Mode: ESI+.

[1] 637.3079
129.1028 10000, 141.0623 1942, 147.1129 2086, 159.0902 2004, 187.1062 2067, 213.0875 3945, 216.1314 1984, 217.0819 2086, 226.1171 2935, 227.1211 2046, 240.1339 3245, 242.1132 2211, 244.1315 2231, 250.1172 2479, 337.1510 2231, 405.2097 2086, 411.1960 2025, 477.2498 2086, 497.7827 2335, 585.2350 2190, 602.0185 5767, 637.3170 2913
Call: Unknown. RT = 222 s

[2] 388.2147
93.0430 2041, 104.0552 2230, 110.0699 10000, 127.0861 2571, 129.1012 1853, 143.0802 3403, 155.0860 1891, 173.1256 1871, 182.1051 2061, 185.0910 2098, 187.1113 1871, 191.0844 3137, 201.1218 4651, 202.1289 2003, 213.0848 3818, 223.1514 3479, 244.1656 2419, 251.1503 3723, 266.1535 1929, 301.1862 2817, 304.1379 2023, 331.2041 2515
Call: Fragments with one fitting formula: 155.0860 C12H11+. RT = 253 s

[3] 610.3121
101.0707 1708 C4H9N2O+, 110.0737 3435, 120.0780 1859, 129.1034 3757, 136.0757 3284 C8H10NO+, 147.1114 1859 C6H15N2O2+, 173.1275 2050 C8H17N2O2+, 200.1393 1917 C9H18N3O2+, 235.1167 1897, 237.1226 10000 C12H17N2O3+, 244.1600 2581, 246.1816 1727 C11H24N3O3+, 250.1204 1992, 262.1513 1783 C9H20N5O4+, 265.1176 2087, 285.1764 1613 C9H25N4O6+, 404.2143 1613, 405.2419 1803 C16H33N6O6+, 431.2348 1765 C20H35N2O8+ loss of C7H9N5O, 470.1993 1765 C18H28N7O8+ loss of C9H16O, 532.3271 1537 C26H42N7O5+ loss of CH2O4, 576.2909 1537
Call: Tentative composition C27H44N7O9+. The call may need more than this one scan. RT = 256 s

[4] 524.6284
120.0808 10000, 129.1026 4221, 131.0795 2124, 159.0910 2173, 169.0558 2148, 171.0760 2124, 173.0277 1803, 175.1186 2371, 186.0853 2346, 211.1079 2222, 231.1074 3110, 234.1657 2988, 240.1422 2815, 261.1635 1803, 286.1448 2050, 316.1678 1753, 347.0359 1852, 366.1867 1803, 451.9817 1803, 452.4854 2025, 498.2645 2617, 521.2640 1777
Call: Fragments with one fitting formula: 159.0910 C10H11N2+, 120.0808 C8H10N+. Commonly read as 159.0910 (tryptophan immonium), 120.0808 (phenylalanine immonium), though other structures fit. RT = 271 s

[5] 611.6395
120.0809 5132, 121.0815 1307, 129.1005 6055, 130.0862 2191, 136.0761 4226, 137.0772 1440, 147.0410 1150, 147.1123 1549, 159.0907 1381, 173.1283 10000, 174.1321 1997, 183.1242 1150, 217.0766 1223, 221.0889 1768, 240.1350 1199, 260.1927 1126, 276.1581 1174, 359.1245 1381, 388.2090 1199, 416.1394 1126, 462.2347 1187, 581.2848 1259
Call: Fragments with one fitting formula: 136.0761 C8H10NO+, 120.0809 C8H10N+. Commonly read as 136.0761 (tyrosine immonium), 120.0809 (phenylalanine immonium), though other structures fit. Formula candidates: C39H83N2O2+, score 0.13. RT = 272 s

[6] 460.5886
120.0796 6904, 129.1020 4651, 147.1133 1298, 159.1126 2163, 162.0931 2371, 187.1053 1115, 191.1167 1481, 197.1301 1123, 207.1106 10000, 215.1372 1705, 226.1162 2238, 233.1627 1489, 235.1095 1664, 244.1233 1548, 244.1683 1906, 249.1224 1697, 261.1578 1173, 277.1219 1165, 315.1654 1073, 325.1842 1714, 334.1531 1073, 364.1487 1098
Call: Unassigned. RT = 275 s

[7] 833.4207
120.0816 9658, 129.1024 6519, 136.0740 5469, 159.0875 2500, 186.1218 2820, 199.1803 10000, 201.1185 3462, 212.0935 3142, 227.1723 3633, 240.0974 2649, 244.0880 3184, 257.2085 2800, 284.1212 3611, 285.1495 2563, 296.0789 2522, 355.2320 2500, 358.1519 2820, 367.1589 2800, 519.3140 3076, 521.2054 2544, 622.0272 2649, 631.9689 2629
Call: Fragments with one fitting formula: 120.0816 C8H10N+. Commonly read as 120.0816 (phenylalanine immonium), though other structures fit. RT = 325 s

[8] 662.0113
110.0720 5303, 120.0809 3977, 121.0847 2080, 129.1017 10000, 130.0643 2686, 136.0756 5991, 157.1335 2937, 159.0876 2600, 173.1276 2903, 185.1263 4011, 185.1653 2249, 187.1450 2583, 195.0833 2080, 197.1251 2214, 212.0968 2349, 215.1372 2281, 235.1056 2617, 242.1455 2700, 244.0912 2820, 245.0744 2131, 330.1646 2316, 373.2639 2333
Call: Fragments with one fitting formula: 121.0847 C5H13O3+, 120.0809 C8H10N+. Commonly read as 120.0809 (phenylalanine immonium), though other structures fit. RT = 332 s

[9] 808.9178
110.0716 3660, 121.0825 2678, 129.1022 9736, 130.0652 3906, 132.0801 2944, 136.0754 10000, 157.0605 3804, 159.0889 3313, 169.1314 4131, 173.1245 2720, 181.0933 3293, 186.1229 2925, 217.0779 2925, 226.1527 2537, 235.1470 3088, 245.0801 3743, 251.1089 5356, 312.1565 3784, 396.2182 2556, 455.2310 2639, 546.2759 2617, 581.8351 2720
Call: Fragments with one fitting formula: 132.0801 C9H10N+, 130.0652 C9H8N+. Commonly read as 130.0652 (indole methylene), though other structures fit. RT = 332 s

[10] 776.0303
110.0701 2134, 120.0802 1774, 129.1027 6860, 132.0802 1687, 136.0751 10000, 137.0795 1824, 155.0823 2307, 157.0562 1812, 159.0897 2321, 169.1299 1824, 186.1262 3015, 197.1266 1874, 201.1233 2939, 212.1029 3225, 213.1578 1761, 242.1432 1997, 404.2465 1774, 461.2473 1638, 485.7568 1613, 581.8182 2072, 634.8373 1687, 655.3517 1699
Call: Fragments with one fitting formula: 132.0802 C9H10N+, 120.0802 C8H10N+. Commonly read as 120.0802 (phenylalanine immonium), though other structures fit. RT = 334 s

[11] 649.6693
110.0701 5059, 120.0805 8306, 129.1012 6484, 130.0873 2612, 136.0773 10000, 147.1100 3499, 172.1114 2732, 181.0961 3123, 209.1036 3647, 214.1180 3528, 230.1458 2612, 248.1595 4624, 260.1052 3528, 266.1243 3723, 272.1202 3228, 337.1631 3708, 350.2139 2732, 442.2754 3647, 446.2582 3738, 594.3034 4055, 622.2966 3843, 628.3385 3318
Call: Fragments with one fitting formula: 120.0805 C8H10N+. Commonly read as 120.0805 (phenylalanine immonium), though other structures fit. RT = 340 s

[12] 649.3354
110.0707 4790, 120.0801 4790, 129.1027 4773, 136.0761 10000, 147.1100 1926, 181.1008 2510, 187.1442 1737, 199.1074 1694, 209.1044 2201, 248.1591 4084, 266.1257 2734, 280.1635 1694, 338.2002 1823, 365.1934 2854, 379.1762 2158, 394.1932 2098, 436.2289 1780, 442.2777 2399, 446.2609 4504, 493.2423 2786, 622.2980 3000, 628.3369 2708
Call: Fragments with one fitting formula: 136.0761 C8H10NO+. Commonly read as 136.0761 (tyrosine immonium), though other structures fit. RT = 341 s

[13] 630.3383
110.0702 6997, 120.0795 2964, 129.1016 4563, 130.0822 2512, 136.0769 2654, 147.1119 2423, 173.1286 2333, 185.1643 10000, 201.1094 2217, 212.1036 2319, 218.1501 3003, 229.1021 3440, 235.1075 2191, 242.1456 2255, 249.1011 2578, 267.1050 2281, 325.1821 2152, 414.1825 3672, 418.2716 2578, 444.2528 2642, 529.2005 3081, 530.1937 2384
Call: No annotation. RT = 352 s

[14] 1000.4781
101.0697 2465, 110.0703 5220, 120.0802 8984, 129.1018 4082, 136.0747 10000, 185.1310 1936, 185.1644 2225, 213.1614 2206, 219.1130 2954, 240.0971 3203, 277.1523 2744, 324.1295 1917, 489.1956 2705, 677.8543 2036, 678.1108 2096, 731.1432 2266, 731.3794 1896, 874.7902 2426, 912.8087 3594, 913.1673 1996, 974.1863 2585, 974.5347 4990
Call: Fragments with one fitting formula: 120.0802 C8H10N+, 101.0697 C4H9N2O+. Commonly read as 120.0802 (phenylalanine immonium), though other structures fit. RT = 374 s

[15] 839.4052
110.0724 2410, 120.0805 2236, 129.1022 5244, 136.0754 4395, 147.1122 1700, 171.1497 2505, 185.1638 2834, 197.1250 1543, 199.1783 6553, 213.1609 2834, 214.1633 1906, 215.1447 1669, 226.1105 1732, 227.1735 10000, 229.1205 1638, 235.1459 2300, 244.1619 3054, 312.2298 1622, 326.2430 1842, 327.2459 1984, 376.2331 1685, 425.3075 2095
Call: Fragments with one fitting formula: 171.1497 C9H19N2O+, 120.0805 C8H10N+. Commonly read as 120.0805 (phenylalanine immonium), though other structures fit. RT = 376 s

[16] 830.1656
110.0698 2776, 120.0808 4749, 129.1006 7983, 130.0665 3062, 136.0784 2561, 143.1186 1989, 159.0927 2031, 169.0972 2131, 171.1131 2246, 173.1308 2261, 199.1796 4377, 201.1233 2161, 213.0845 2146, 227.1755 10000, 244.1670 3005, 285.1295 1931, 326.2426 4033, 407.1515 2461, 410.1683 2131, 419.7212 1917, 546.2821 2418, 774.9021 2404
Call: Fragments with one fitting formula: 143.1186 C7H15N2O+, 120.0808 C8H10N+. Commonly read as 120.0808 (phenylalanine immonium), though other structures fit. RT = 381 s

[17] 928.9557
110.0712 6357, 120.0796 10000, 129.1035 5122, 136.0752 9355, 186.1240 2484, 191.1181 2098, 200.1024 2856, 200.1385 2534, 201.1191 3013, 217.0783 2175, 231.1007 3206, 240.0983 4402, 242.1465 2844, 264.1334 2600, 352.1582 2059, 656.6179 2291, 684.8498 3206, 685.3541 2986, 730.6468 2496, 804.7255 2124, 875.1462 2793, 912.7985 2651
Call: Not annotated. RT = 382 s

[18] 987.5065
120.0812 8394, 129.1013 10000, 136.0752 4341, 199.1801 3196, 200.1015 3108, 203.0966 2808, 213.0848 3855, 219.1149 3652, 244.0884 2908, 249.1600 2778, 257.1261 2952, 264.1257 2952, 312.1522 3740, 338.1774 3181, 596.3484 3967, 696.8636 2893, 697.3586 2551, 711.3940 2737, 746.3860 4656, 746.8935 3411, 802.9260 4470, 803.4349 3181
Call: Fragments with one fitting formula: 120.0812 C8H10N+. Commonly read as 120.0812 (phenylalanine immonium), though other structures fit. RT = 386 s

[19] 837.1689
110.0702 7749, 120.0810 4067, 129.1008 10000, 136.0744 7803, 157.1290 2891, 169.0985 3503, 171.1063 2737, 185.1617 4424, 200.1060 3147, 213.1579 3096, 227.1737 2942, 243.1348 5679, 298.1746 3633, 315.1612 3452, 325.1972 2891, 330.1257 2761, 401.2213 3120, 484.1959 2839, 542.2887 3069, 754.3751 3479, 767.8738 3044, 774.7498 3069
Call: Fragments with one fitting formula: 120.0810 C8H10N+. Commonly read as 120.0810 (phenylalanine immonium), though other structures fit. RT = 395 s

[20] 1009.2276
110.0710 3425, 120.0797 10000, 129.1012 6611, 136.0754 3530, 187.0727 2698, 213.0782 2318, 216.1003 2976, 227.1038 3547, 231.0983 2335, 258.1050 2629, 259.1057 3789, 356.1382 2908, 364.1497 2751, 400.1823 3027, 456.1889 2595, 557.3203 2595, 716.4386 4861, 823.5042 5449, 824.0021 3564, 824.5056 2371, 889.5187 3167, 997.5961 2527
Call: No confident match or formula. RT = 397 s

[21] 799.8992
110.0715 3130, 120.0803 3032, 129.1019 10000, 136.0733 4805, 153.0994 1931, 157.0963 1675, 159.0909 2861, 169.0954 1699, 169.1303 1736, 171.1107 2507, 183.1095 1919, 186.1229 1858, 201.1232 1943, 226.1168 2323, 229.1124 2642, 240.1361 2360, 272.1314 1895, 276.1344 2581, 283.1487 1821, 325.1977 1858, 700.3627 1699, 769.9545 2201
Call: Fragments with one fitting formula: 120.0803 C8H10N+. Commonly read as 120.0803 (phenylalanine immonium), though other structures fit. RT = 403 s

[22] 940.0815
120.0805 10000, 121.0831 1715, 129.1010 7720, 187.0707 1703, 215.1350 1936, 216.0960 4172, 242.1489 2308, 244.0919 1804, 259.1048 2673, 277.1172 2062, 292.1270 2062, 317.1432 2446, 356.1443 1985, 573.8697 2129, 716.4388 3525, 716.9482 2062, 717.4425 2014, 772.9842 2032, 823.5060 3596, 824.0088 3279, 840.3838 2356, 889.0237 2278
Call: Fragments with one fitting formula: 120.0805 C8H10N+. Commonly read as 120.0805 (phenylalanine immonium), though other structures fit. RT = 404 s

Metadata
Source: Homo sapiens
Acquired on: maXis
Method: aqueous extract, maXis
Material: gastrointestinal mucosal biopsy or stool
Title: Human dataset
Repository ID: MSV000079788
